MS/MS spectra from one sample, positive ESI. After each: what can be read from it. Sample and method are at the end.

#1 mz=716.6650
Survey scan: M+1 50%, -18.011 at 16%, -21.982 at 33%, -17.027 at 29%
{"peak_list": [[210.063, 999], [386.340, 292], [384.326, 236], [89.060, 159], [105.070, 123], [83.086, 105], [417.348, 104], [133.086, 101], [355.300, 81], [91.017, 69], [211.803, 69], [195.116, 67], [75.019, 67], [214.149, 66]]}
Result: By mass alone: 133.086 C6H13O3+, 105.070 C8H9+, 89.060 C4H9O2+, 83.086 C6H11+. Often a marker: 89.060 (polyethylene glycol unit); isomers are possible. Retention time: 1491 s. Energy setting: 30.

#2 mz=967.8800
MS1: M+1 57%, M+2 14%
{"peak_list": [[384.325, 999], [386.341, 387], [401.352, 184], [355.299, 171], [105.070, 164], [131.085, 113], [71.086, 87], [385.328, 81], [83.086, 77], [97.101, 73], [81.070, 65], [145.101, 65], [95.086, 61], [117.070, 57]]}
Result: By mass alone: 145.101 C11H13+, 131.085 C10H11+, 117.070 C9H9+, 105.070 C8H9+, 97.101 C7H13+, 95.086 C7H11+, 83.086 C6H11+, 81.070 C6H9+, 71.086 C5H11+. Retention time: 1486 s. Energy setting: 30.

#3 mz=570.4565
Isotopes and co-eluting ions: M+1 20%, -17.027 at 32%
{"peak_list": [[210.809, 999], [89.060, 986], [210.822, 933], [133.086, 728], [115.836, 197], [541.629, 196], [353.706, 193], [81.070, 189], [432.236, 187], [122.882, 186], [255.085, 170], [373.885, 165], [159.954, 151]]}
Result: By mass alone: 133.086 C6H13O3+, 89.060 C4H9O2+, 81.070 C6H9+. Often a marker: 133.086 (polyethylene glycol unit), 89.060 (polyethylene glycol unit); isomers are possible. Retention time: 1489 s. Energy setting: 30.

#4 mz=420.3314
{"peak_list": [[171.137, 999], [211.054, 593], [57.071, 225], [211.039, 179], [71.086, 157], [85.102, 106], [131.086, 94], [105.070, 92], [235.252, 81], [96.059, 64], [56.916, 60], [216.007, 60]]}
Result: Likely Triethylene glycol bis(2-ethylhexanoate), CCCCC(CC)C(=O)OCCOCCOCCOC(=O)C(CC)CCCC or a close isomer (C22H42O6, [M+NH4]+). (p = 0.71) The spectrum may be mixed. Retention time: 1486 s. Energy setting: 30.
Possible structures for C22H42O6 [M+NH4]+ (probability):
  Triethylene glycol bis(2-ethylhexanoate), CCCCC(CC)C(=O)OCCOCCOCCOC(=O)C(CC)CCCC 0.24
  2-[2-(2-octanoyloxyethoxy)ethoxy]ethyl octanoate, CCCCCCCC(=O)OCCOCCOCCOC(=O)CCCCCCC 0.03
  CCCC(CCC)C(=O)OCCOCCOCCOC(=O)C(CCC)CCC (in silico) 0.03
  something else 0.70
Annotated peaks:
  57.071 C4H9+
  71.086 C5H11+
  85.102 C6H13+
  105.070 C8H9+
  131.086 C10H11+
  171.137 C10H19O2+

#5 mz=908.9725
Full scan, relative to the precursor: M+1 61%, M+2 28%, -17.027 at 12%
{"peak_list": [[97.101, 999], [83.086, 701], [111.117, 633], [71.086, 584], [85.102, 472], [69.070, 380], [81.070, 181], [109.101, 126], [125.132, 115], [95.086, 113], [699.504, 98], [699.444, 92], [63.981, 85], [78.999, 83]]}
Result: By mass alone: 125.132 C9H17+, 111.117 C8H15+, 109.101 C8H13+, 97.101 C7H13+, 95.086 C7H11+, 85.102 C6H13+, 83.086 C6H11+, 81.070 C6H9+, 71.086 C5H11+, 69.070 C5H9+. Retention time: 1487 s. Energy setting: 30.

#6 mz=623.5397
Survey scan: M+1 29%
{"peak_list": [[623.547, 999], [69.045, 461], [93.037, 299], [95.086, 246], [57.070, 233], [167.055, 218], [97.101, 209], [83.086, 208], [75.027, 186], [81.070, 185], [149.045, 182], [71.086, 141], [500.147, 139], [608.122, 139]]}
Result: By mass alone: 149.045 C5H9O5+, 97.101 C7H13+, 95.086 C7H11+, 83.086 C6H11+, 81.070 C6H9+, 71.086 C5H11+, 69.045 C3H5N2+. Retention time: 1490 s. Energy setting: 30.

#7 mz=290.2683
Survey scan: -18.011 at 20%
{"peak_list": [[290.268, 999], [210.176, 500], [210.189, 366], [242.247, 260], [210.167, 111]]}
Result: Best ion formula, uncertain: C16H36NO3+. A better scan would help confirm this. Retention time: 1489 s. Energy setting: 30.

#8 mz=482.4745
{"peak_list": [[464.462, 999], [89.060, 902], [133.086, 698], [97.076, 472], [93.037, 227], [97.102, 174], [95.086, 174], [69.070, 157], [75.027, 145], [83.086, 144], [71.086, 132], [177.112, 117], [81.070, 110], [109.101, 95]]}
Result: By mass alone: 133.086 C6H13O3+, 109.101 C8H13+, 97.102 C7H13+, 97.076 C5H9N2+, 95.086 C7H11+, 89.060 C4H9O2+, 83.086 C6H11+, 81.070 C6H9+, 71.086 C5H11+, 69.070 C5H9+. Often a marker: 133.086 (polyethylene glycol unit), 89.060 (polyethylene glycol unit); isomers are possible. The spectrum may be mixed. Retention time: 1486 s. Energy setting: 30.

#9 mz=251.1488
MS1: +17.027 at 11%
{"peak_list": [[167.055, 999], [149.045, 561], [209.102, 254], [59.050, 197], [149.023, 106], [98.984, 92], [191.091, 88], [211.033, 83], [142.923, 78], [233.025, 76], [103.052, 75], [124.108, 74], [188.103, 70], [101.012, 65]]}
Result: Reads as siloxane background ion. (p = 0.95). Retention time: 1492 s. Energy setting: 30.

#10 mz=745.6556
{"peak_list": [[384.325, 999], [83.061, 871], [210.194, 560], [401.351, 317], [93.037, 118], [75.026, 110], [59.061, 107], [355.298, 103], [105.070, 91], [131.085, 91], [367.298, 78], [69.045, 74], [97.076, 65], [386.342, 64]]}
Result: By mass alone: 131.085 C10H11+, 105.070 C8H9+, 97.076 C5H9N2+, 83.061 C4H7N2+, 69.045 C3H5N2+, 59.061 C2H7N2+. Retention time: 1490 s. Energy setting: 30.

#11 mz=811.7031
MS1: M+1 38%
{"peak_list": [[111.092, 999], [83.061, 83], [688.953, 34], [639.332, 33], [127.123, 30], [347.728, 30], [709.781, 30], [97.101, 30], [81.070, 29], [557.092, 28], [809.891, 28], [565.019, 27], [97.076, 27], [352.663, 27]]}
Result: By mass alone: 111.092 C6H11N2+, 83.061 C4H7N2+. Retention time: 1488 s. Energy setting: 30.

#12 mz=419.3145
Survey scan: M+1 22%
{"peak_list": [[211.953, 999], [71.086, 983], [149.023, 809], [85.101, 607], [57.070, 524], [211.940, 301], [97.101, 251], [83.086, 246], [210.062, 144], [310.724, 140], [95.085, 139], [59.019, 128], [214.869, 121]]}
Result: C26H43O4+; most likely C26H42O4 as [M+H]+. No structure assigned. Class: Benzene and substituted derivatives. (p = 0.71). Retention time: 1492 s. Energy setting: 30.
Possible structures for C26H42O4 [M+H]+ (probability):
  Maxacalcitol, C=C1C(=CC=C2CCCC3(C)C2CCC3C(C)OCCC(C)(C)O)CC(O)CC1O 0.44
  Diisononyl phthalate, CC(C)CCCCCCOC(=O)c1ccccc1C(=O)OCCCCCCC(C)C 0.05
  Octyl decyl phthalate, CCCCCCCCCCOC(=O)c1ccccc1C(=O)OCCCCCCCC 0.03
  something else 0.48
Annotated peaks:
  57.070 C4H9+
  71.086 C5H11+
  83.086 C6H11+
  85.101 C6H13+
  95.085 C7H11+
  97.101 C7H13+
  149.023 C8H5O3+

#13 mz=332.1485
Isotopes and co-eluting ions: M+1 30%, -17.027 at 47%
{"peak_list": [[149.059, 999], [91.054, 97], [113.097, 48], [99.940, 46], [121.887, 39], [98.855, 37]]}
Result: Best ion formula, uncertain: C18H22NO5+. (p = 0.85). Retention time: 1492 s. Energy setting: 30.
Annotated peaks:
  91.054 C7H7+
  113.097 C7H13O+
  149.059 C9H9O2+

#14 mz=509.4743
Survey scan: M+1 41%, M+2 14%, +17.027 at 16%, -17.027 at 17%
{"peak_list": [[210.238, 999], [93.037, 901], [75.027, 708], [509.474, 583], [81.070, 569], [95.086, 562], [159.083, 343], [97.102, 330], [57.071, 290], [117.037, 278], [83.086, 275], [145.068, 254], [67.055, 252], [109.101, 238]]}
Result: By mass alone: 109.101 C8H13+, 97.102 C7H13+, 95.086 C7H11+, 83.086 C6H11+, 81.070 C6H9+, 67.055 C5H7+. Retention time: 1491 s. Energy setting: 30.

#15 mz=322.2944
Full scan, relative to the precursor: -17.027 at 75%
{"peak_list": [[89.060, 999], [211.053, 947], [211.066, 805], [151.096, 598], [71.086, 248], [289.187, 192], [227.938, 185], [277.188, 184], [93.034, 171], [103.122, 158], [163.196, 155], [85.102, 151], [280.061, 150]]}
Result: C17H40NO4+; most likely C17H36O4 as [M+NH4]+. No structure assigned. Some main peaks are unassigned, so the spectrum may be mixed. Retention time: 1486 s. Energy setting: 30.

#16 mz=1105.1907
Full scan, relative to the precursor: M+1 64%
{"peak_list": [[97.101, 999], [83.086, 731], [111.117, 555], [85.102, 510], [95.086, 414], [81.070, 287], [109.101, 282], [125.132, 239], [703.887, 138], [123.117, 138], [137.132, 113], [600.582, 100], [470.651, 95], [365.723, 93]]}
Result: By mass alone: 125.132 C9H17+, 123.117 C9H15+, 111.117 C8H15+, 109.101 C8H13+, 97.101 C7H13+, 95.086 C7H11+, 85.102 C6H13+, 83.086 C6H11+, 81.070 C6H9+. Retention time: 1488 s. Energy setting: 30.

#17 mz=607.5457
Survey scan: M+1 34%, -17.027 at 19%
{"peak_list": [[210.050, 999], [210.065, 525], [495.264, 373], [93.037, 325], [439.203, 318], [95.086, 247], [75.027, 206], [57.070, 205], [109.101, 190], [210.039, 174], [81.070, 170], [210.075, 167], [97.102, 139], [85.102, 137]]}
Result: By mass alone: 109.101 C8H13+, 97.102 C7H13+, 95.086 C7H11+, 85.102 C6H13+, 81.070 C6H9+, 57.070 C4H9+. Retention time: 1491 s. Energy setting: 30.

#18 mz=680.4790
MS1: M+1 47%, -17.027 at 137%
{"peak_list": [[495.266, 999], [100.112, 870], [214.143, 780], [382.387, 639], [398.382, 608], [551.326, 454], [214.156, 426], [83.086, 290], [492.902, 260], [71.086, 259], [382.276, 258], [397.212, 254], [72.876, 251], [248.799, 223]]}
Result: Best ion formula, uncertain: C42H67NO4P+. Another ion of the same compound would help confirm this. Retention time: 1493 s. Energy setting: 30.

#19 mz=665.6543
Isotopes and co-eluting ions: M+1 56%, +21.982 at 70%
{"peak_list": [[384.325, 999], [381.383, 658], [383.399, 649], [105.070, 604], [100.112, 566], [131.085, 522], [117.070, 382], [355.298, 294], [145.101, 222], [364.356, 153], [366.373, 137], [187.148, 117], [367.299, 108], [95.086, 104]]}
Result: C42H85N2O3+; most likely C42H84N2O3 as [M+H]+. No structure assigned. Retention time: 1487 s. Energy setting: 30.

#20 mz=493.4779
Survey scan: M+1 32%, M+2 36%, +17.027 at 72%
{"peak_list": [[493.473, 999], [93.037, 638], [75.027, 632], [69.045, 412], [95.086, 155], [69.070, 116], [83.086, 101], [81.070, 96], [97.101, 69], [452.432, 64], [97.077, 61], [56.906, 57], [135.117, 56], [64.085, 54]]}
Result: By mass alone: 135.117 C10H15+, 97.101 C7H13+, 95.086 C7H11+, 83.086 C6H11+, 81.070 C6H9+, 69.070 C5H9+, 69.045 C3H5N2+. Retention time: 1492 s. Energy setting: 30.

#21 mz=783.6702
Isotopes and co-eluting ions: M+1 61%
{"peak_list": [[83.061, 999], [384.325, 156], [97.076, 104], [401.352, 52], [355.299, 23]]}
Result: By mass alone: 97.076 C5H9N2+, 83.061 C4H7N2+. Retention time: 1492 s. Energy setting: 30.

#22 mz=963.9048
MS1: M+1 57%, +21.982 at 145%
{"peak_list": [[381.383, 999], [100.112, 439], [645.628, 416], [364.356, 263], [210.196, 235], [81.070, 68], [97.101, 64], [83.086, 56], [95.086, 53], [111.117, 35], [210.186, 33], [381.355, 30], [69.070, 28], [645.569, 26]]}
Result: By mass alone: 100.112 C6H14N+, 97.101 C7H13+, 95.086 C7H11+, 83.086 C6H11+, 81.070 C6H9+. Retention time: 1487 s. Energy setting: 30.

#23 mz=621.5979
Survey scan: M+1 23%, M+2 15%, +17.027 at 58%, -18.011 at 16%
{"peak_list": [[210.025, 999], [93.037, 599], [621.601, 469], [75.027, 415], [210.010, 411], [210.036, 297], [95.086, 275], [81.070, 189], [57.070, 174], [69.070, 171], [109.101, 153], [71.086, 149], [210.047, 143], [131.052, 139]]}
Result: By mass alone: 109.101 C8H13+, 95.086 C7H11+, 81.070 C6H9+, 71.086 C5H11+, 69.070 C5H9+. Retention time: 1491 s. Energy setting: 30.

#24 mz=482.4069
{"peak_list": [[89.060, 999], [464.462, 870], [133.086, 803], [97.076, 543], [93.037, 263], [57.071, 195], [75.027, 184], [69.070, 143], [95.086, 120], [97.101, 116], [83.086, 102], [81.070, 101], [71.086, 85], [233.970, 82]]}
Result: By mass alone: 133.086 C6H13O3+, 97.101 C7H13+, 97.076 C5H9N2+, 95.086 C7H11+, 89.060 C4H9O2+, 83.086 C6H11+, 81.070 C6H9+, 69.070 C5H9+. Often a marker: 133.086 (polyethylene glycol unit), 89.060 (polyethylene glycol unit); isomers are possible. The spectrum may be mixed. Retention time: 1488 s. Energy setting: 30.

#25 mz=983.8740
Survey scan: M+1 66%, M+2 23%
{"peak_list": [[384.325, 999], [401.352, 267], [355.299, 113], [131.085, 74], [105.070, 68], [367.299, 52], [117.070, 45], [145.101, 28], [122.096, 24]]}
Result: By mass alone: 131.085 C10H11+, 105.070 C8H9+. Retention time: 1492 s. Energy setting: 30.

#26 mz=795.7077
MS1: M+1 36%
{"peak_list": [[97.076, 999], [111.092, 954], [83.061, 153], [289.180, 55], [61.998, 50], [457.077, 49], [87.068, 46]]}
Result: By mass alone: 111.092 C6H11N2+, 97.076 C5H9N2+, 83.061 C4H7N2+. Retention time: 1490 s. Energy setting: 30.

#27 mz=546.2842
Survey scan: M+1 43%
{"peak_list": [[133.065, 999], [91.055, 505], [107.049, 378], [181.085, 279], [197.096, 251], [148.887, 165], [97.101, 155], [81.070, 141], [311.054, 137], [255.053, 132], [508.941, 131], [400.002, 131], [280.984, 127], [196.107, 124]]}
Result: By mass alone: 133.065 C9H9O+, 107.049 C7H7O+, 97.101 C7H13+, 91.055 C7H7+, 81.070 C6H9+. Often a marker: 91.055 (benzyl or tropylium); isomers are possible. Retention time: 1488 s. Energy setting: 30.

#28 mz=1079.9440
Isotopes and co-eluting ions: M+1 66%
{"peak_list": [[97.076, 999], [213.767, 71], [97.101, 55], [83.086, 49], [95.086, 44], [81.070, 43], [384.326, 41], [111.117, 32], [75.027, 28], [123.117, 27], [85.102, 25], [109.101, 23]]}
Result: By mass alone: 97.101 C7H13+, 97.076 C5H9N2+. Retention time: 1488 s. Energy setting: 30.

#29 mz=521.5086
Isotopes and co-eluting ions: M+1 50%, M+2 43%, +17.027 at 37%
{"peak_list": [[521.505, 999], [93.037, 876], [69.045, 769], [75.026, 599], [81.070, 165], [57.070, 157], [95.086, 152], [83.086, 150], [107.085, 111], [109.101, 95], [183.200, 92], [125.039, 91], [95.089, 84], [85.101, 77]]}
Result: By mass alone: 109.101 C8H13+, 107.085 C8H11+, 95.086 C7H11+, 85.101 C6H13+, 83.086 C6H11+, 81.070 C6H9+, 69.045 C3H5N2+, 57.070 C4H9+. Retention time: 1487 s. Energy setting: 30.

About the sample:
Mass spectrometer: Thermo Q Exactive HF-X Orbitrap
Preparation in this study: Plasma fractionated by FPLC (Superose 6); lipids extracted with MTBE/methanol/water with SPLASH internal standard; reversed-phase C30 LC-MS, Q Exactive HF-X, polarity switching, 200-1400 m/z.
Method: reversed phase C30, polarity switching
Run type: pooled QC
This injection: material: Blood (plasma); sample source: Plasma VLDL Fraction; chromatography: Reversed phase; Thermo Accucore C30 (150 x 2.1 mm, 2.6 µm)
Project: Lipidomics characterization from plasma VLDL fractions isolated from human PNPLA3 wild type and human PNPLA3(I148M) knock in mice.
